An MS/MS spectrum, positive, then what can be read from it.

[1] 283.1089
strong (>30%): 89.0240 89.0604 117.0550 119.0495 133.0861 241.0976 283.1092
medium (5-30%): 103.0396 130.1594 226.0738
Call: Tentative composition C16H15N2O3+. This ion alone may not settle the call. Observed at 105 s.
Peak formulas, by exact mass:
89.0240 C3H5O3+ (loss of C13H10N2)
103.0396 C4H7O3+ (loss of C12H8N2)
117.0550 C5H9O3+ (loss of C11H6N2)
119.0495 C8H7O+ (loss of C8H8N2O2)
241.0976 C14H13N2O2+ (loss of C2H2O)
283.1092 precursor

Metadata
Organism: Homo sapiens
Acquired on: Q-Exactive
Preparation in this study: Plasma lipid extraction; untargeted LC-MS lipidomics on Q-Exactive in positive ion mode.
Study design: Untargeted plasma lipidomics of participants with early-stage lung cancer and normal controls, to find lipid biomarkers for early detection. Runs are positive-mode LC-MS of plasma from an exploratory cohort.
Clinical group: normal control
Method: positive mode LC-MS, Q-Exactive
Material: plasma
Data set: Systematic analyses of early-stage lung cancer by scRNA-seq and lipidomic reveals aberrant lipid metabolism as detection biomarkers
